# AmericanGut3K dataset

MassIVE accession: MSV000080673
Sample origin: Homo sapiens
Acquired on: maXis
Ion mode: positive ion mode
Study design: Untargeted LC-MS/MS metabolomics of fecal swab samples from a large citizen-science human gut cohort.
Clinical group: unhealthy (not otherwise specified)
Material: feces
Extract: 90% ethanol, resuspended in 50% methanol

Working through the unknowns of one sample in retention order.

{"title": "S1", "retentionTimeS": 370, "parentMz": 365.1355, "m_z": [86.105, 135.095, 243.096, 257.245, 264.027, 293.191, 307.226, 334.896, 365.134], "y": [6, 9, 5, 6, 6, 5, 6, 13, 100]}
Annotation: Ion formula C20H22NaO5+; adduct and structure open. Another ion of the same compound would help confirm this.

{"title": "S2", "retentionTimeS": 371, "parentMz": 526.3134, "m_z": [88.040, 89.060, 106.050, 121.095, 133.101, 147.117, 148.104, 155.014, 155.103, 161.133, 177.116, 186.151, 203.181, 225.115, 267.269, 341.305, 342.306, 343.312, 345.204, 354.301, 354.349, 405.221, 421.268, 451.223, 465.244, 508.303, 523.289, 526.314], "y": [10, 9, 33, 5, 6, 9, 4, 8, 6, 9, 5, 6, 17, 4, 11, 100, 30, 5, 7, 15, 4, 7, 25, 5, 12, 11, 6, 22], "ann": ["C3H6NO2+", "C4H9O2+", "C3H8NO3+", "", "", "", "", "", "", "C12H17+", "", "", "", "", "", "C21H41O3+", "", "", "", "", "", "", "C21H42O6P+", "", "", "C24H47NO8P+ (H2O lost)", "", "C24H49NO9P+ precursor"]}
Annotation: Probably LPS 18:0, C24H48NO9P, as [M+H]+. Estimated probability 0.88.

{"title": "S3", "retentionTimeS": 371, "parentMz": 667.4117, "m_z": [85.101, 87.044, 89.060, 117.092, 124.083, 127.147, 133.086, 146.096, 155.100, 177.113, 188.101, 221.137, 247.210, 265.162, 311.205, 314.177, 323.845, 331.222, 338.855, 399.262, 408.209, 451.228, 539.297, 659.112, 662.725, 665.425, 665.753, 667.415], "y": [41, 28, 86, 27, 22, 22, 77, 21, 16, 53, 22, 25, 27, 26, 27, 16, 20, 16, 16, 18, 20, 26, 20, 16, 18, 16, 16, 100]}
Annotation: Low-mass fragments fit 146.096 C10H12N+, 127.147 C9H19+, 89.060 C4H9O2+, 87.044 C4H7O2+, 85.101 C6H13+. Commonly read as 89.060 (polyethylene glycol unit), though other structures fit. Formula: undetermined. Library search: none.

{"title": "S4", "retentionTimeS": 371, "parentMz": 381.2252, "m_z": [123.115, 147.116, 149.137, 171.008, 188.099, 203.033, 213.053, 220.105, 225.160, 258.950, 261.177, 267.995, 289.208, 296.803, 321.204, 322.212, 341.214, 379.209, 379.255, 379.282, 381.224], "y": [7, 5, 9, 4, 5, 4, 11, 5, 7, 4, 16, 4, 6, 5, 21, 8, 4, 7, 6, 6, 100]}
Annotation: Tentative composition C19H34NaO6+. A better scan would help confirm this.

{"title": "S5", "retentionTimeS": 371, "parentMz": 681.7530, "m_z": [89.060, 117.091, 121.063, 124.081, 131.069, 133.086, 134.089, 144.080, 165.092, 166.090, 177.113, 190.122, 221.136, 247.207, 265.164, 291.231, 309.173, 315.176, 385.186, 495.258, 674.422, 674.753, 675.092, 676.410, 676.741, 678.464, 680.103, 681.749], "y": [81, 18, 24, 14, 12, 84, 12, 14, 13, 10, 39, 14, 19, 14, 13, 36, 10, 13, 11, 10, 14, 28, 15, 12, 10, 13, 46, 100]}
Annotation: Low-mass fragments fit 144.080 C10H10N+, 117.091 C6H13O2+, 89.060 C4H9O2+. Commonly read as 89.060 (polyethylene glycol unit), though other structures fit. Formula: undetermined. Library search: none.

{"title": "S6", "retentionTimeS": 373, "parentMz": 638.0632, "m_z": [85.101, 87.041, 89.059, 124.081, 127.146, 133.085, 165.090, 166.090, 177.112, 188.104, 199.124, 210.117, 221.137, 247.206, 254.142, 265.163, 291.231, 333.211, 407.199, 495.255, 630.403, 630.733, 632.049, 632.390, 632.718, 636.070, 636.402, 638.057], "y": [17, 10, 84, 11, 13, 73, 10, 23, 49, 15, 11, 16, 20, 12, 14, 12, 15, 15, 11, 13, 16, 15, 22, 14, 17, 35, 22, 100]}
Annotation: Low-mass fragments fit 89.059 C4H9O2+, 85.101 C6H13+. Commonly read as 89.059 (polyethylene glycol unit), though other structures fit. Formula: undetermined. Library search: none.

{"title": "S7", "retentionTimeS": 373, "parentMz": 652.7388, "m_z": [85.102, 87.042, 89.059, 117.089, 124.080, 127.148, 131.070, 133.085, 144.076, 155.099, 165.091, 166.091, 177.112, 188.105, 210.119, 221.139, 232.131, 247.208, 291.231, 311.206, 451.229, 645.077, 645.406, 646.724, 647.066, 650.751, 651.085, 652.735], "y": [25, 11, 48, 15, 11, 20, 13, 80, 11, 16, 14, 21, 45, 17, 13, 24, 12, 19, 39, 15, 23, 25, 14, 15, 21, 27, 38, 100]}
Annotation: Low-mass fragments fit 165.091 C10H13O2+, 144.076 C5H10N3O2+, 127.148 C9H19+, 89.059 C4H9O2+, 85.102 C6H13+. Commonly read as 89.059 (polyethylene glycol unit), though other structures fit. Formula: undetermined. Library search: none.

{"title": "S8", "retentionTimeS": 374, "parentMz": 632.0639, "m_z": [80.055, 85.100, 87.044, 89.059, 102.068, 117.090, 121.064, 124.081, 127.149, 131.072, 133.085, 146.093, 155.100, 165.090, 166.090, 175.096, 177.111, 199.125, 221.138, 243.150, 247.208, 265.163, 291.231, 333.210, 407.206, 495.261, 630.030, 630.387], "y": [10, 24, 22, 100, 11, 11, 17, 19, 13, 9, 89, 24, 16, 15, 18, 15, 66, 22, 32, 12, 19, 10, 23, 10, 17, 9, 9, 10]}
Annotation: Low-mass fragments fit 121.064 C8H9O+, 89.059 C4H9O2+, 87.044 C4H7O2+, 85.100 C6H13+. Commonly read as 89.059 (polyethylene glycol unit), though other structures fit. Formula: undetermined. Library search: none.

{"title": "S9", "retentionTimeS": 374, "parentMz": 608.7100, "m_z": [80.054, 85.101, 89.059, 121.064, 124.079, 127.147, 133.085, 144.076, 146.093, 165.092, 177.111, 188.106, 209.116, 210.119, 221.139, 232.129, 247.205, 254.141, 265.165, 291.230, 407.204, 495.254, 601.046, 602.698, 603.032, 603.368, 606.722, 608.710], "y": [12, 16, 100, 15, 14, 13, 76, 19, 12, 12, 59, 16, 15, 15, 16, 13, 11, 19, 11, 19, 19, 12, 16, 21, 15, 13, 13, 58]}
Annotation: Low-mass fragments fit 144.076 C5H10N3O2+, 127.147 C9H19+, 121.064 C8H9O+, 89.059 C4H9O2+, 85.101 C6H13+. Commonly read as 89.059 (polyethylene glycol unit), though other structures fit. Formula: undetermined. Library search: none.

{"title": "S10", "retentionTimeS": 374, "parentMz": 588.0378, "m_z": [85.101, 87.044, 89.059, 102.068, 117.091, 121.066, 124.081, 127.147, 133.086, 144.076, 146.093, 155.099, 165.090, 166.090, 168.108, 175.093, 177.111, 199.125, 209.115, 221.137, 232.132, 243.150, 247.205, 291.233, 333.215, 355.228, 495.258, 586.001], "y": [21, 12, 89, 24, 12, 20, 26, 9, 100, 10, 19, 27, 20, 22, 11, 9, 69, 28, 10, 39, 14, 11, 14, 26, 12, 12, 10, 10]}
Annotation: Low-mass fragments fit 144.076 C5H10N3O2+, 127.147 C9H19+, 117.091 C6H13O2+, 89.059 C4H9O2+, 87.044 C4H7O2+, 85.101 C6H13+. Commonly read as 89.059 (polyethylene glycol unit), though other structures fit. Formula: undetermined. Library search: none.

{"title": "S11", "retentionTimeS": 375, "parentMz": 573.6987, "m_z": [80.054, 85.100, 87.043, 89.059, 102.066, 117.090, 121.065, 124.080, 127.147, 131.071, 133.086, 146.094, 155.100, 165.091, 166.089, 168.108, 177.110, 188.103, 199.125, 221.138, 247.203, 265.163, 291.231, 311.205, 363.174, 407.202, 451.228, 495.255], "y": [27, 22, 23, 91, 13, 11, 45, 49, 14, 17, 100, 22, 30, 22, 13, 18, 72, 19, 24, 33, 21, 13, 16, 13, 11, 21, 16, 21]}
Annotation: Low-mass fragments fit 127.147 C9H19+, 117.090 C6H13O2+, 89.059 C4H9O2+, 87.043 C4H7O2+. Commonly read as 89.059 (polyethylene glycol unit), though other structures fit. Formula: undetermined. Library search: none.

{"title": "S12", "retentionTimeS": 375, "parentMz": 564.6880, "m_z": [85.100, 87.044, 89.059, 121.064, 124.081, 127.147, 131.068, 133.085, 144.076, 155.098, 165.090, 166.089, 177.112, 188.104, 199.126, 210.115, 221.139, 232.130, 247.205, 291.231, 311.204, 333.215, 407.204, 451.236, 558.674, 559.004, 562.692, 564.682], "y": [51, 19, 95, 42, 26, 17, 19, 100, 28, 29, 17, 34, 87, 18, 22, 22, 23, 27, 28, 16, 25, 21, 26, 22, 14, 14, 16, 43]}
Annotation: Low-mass fragments fit 144.076 C5H10N3O2+, 121.064 C8H9O+, 89.059 C4H9O2+, 87.044 C4H7O2+, 85.100 C6H13+. Commonly read as 89.059 (polyethylene glycol unit), though other structures fit. Formula: undetermined. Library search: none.

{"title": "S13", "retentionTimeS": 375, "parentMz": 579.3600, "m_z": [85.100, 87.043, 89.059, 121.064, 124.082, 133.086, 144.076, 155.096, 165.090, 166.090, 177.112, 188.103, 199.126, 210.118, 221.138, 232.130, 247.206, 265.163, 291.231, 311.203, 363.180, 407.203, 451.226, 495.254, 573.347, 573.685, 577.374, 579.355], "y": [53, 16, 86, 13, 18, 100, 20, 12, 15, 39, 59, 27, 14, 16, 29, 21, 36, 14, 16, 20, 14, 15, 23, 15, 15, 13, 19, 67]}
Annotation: Low-mass fragments fit 144.076 C5H10N3O2+, 89.059 C4H9O2+, 85.100 C6H13+. Commonly read as 89.059 (polyethylene glycol unit), though other structures fit. Formula: undetermined. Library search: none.

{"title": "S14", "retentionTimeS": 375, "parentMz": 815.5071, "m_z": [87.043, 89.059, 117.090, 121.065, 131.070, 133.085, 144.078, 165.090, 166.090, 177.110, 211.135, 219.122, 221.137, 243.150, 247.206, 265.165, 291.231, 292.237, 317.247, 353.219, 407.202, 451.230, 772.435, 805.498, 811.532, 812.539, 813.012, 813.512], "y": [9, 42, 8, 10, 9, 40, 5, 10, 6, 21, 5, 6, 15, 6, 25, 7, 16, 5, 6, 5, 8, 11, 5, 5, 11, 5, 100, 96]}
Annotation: Low-mass fragments fit 131.070 C6H11O3+, 121.065 C8H9O+, 89.059 C4H9O2+, 87.043 C4H7O2+. Commonly read as 89.059 (polyethylene glycol unit), though other structures fit. Formula: undetermined. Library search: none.

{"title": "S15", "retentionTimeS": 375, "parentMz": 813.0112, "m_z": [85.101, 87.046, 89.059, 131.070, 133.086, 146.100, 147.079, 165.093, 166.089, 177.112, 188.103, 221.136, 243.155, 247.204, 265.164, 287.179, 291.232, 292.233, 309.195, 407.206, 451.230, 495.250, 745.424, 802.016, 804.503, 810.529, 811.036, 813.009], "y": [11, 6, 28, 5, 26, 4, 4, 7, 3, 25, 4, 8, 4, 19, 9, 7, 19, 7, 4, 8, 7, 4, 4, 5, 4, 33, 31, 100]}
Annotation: Low-mass fragments fit 131.070 C6H11O3+, 85.101 C6H13+. Formula: undetermined. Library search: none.

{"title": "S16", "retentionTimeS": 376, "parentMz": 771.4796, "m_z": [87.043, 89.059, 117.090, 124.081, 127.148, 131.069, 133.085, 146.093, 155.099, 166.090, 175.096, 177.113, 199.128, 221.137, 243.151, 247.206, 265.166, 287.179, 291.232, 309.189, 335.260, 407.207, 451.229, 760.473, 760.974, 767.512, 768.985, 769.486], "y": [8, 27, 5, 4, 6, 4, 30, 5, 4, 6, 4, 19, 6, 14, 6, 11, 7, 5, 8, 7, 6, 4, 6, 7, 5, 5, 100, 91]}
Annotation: Low-mass fragments fit 127.148 C9H19+, 89.059 C4H9O2+, 87.043 C4H7O2+. Commonly read as 89.059 (polyethylene glycol unit), though other structures fit. Formula: undetermined. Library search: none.

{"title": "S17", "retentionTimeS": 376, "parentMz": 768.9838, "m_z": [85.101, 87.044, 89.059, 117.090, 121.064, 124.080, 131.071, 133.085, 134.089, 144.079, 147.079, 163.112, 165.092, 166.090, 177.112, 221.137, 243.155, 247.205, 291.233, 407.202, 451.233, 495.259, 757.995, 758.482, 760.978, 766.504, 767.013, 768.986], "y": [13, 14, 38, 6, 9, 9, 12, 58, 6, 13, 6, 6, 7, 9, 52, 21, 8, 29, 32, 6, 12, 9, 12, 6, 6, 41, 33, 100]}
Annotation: Low-mass fragments fit 163.112 C11H15O+, 89.059 C4H9O2+, 87.044 C4H7O2+, 85.101 C6H13+. Commonly read as 89.059 (polyethylene glycol unit), though other structures fit. Formula: undetermined. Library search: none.

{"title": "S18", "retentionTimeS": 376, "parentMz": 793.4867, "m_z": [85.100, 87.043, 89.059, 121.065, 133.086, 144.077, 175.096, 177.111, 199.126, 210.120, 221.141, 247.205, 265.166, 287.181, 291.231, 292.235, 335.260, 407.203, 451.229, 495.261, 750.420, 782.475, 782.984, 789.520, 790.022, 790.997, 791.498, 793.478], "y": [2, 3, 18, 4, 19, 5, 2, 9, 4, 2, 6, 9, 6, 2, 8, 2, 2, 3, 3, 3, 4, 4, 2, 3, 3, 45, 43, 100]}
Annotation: Low-mass fragments fit 121.065 C8H9O+, 89.059 C4H9O2+, 85.100 C6H13+. Commonly read as 89.059 (polyethylene glycol unit), though other structures fit. Formula: undetermined. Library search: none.

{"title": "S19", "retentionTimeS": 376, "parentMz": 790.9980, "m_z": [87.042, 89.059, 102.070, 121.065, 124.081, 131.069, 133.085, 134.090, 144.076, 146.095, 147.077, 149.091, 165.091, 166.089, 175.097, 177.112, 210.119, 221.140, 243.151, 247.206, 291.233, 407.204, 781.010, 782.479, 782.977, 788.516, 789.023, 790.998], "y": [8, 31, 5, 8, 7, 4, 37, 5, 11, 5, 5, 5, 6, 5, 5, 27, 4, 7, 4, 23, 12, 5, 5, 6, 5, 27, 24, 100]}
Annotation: Low-mass fragments fit 149.091 C5H13N2O3+, 144.076 C5H10N3O2+, 121.065 C8H9O+, 89.059 C4H9O2+. Commonly read as 89.059 (polyethylene glycol unit), though other structures fit. Formula: undetermined. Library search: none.
